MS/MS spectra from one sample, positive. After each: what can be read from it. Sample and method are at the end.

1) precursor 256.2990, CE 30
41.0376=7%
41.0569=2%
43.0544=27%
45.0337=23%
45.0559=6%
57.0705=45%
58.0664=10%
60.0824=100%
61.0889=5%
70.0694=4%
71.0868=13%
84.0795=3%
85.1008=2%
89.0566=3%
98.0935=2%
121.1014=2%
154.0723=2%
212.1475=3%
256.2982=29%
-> Low-mass fragments fit 57.0705 C4H9+, 45.0337 C2H5O+, 43.0544 C3H7+. Formula: undetermined. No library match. Elutes at 516 s.

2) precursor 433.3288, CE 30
41.0381=4%
43.0544=57% C3H7+
57.0702=88% C4H9+
58.0726=8%
71.0861=97% C5H11+
72.0897=8%
85.1016=63% C6H13+
86.1071=4%
94.0629=4%
109.0998=2%
113.0632=3%
121.0252=3%
149.0223=100%
149.1552=3%
150.0255=9%
151.0246=2%
195.0916=4%
212.1181=3%
313.1464=7%
314.1529=2%
-> Best ion formula, uncertain: C27H45O4+. The call may need more than this one scan. Confidence 0.65. Elutes at 556 s.

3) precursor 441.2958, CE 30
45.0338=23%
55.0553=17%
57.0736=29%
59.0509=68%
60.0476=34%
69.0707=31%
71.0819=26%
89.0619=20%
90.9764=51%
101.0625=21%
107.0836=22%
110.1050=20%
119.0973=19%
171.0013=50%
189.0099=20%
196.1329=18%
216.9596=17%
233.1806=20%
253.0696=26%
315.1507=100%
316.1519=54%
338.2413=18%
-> Low-mass fragments fit 69.0707 C5H9+, 45.0338 C2H5O+. Formula: undetermined. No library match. Elutes at 545 s.

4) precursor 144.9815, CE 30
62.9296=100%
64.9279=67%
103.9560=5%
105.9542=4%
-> Likely inorganic or metal-containing ion. Confidence 0.80. Elutes at 543 s.

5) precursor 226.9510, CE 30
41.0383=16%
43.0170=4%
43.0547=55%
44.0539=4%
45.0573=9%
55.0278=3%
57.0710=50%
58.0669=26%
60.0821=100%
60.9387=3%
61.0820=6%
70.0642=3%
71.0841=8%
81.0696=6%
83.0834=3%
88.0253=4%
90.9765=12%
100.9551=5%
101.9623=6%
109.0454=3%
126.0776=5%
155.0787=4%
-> Formula: undetermined. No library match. Elutes at 522 s.

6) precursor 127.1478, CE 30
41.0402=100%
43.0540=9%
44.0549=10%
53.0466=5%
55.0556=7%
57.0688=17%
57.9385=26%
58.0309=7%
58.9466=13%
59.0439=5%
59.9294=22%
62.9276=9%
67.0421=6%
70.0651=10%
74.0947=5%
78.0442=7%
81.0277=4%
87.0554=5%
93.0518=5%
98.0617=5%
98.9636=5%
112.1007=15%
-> Composition C9H19+; not identified further. Some main peaks are unassigned, so the spectrum may be mixed. Elutes at 546 s.

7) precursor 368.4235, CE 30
43.0542=7% C3H7+
45.0327=2%
45.0579=3%
55.0551=2% C4H7+
57.0705=21% C4H9+
58.0679=5%
60.0814=37% C3H10N+
71.0848=7% C5H11+
85.0995=2%
95.0843=1%
96.0155=1%
99.0069=1%
101.0580=3%
116.0679=1%
123.1204=1%
129.0524=2%
201.1132=1%
243.0980=2%
280.1370=1%
299.1605=3%
300.1687=1%
368.4239=100% C25H54N+ (precursor)
-> Likely docosyl(trimethyl)azanium, CCCCCCCCCCCCCCCCCCCCCC[N+](C)(C)C or a close isomer (C25H54N, [M]+). Class: Organonitrogen compounds. Confidence 0.75. Elutes at 519 s.
Chance of each structure for C25H54N [M]+: docosyl(trimethyl)azanium, CCCCCCCCCCCCCCCCCCCCCC[N+](C)(C)C 75% | other 25%

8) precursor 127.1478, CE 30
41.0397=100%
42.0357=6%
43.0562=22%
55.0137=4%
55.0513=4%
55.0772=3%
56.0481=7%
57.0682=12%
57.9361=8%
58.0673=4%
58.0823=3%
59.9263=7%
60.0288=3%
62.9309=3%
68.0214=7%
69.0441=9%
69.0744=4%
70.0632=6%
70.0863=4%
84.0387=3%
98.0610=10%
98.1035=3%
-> Composition C9H19+; not identified further. Elutes at 515 s.

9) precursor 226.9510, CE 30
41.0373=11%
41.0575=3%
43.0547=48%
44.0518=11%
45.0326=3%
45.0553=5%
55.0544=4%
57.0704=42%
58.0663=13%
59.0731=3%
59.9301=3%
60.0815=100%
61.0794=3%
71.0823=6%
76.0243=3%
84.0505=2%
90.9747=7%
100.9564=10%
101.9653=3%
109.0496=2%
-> Formula: undetermined. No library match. Elutes at 553 s.

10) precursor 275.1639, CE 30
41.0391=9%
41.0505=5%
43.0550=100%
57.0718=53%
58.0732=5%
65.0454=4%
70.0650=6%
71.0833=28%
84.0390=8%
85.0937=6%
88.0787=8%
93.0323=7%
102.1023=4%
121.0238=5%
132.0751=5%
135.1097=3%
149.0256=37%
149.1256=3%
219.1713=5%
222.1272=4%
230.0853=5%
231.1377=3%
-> Best ion formula, uncertain: C17H23O3+. This ion alone may not settle the call. Some main peaks are unassigned, so the spectrum may be mixed. Elutes at 544 s.

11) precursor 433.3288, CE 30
41.0384=3%
43.0553=51% C3H7+
57.0706=90% C4H9+
58.0743=6%
71.0859=100% C5H11+
72.0903=8%
85.1015=60% C6H13+
86.1043=4%
149.0232=83% C8H5O3+
149.1657=2%
150.0256=10%
195.0932=3%
212.1158=4%
313.1418=5%
-> Ion C27H45O4+, likely [M+H]+ of C27H44O4; structure open. Class: Benzene and substituted derivatives. Confidence 0.89. Elutes at 524 s.
Chance of each structure for C27H44O4 [M+H]+: CC(C)CCCCCCCOC(=O)c1ccccc1C(=O)OCCCCCCC(C)C 14% | 2-O-decyl 1-O-nonyl benzene-1,2-dicarboxylate, CCCCCCCCCCOC(=O)c1ccccc1C(=O)OCCCCCCCCC 9% | other 77%

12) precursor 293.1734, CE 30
43.0166=9%
43.0543=19% C3H7+
45.0357=4%
57.0711=8%
59.0510=6%
65.0389=7% C5H5+
71.0862=10% C5H11+
72.0475=3%
90.9774=49%
91.0488=3%
93.0323=5%
121.0290=11% C7H5O2+ (loss of C10H20O2)
122.0305=3%
122.0898=2%
135.0800=4%
149.0226=100% C8H5O3+ (loss of C9H20O)
149.0870=7%
149.1216=4%
149.1644=3%
150.0266=9%
150.0625=3%
151.0340=3%
-> Best ion formula, uncertain: C17H25O4+. The call may need more than this one scan. Confidence 0.74. Elutes at 526 s.
Chance of each structure for C17H24O4 [M+H]+: monoisononyl phthalate, CC(C)CCCCCCOC(=O)c1ccccc1C(=O)O 9% | 1-O-butyl 2-O-pentyl benzene-1,2-dicarboxylate, CCCCCOC(=O)c1ccccc1C(=O)OCCCC 5% | 2-nonoxycarbonylbenzoic acid, CCCCCCCCCOC(=O)c1ccccc1C(=O)O 3% | other 83%

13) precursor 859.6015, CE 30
59.0507=2%
115.0733=2%
441.2967=100% C26H42NaO4+
441.4691=4% C29H61O2+
442.3007=39%
442.4692=3%
443.3043=7%
-> Best ion formula, uncertain: C52H84NaO8+. This ion alone may not settle the call. Confidence 0.57. Elutes at 538 s.

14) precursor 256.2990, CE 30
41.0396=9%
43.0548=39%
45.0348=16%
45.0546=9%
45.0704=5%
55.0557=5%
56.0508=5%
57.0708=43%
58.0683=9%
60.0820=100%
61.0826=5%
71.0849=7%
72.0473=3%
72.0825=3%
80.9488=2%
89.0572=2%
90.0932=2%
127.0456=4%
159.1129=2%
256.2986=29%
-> Low-mass fragments fit 71.0849 C5H11+, 57.0708 C4H9+, 43.0548 C3H7+. Formula: undetermined. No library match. Elutes at 548 s.

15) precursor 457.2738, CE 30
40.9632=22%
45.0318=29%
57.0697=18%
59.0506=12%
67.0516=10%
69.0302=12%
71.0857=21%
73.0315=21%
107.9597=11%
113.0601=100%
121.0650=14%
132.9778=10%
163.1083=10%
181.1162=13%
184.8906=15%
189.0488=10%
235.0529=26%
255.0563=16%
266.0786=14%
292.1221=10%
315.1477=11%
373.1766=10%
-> Low-mass fragments fit 121.0650 C8H9O+, 113.0601 C6H9O2+, 71.0857 C5H11+, 57.0697 C4H9+. Formula: undetermined. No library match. Elutes at 549 s.

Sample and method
Mass spectrometer: Agilent 6530 QTOF
Sample: run type: pooled QC; method: metabolomics, positive mode, reversed phase C18, Agilent 6530 QTOF; chromatography: Reversed phase; Agilent ZORBAX Eclipse Plus C18 (50 x 2.1mm,1.8um); material: Blood (serum)
Data set: A multi-omic census reveals obesity-associated microRNA miR-let-7 as novel instigator of adipose mitochondrial dysfunction and of intergenerational metabolic decline.
Repository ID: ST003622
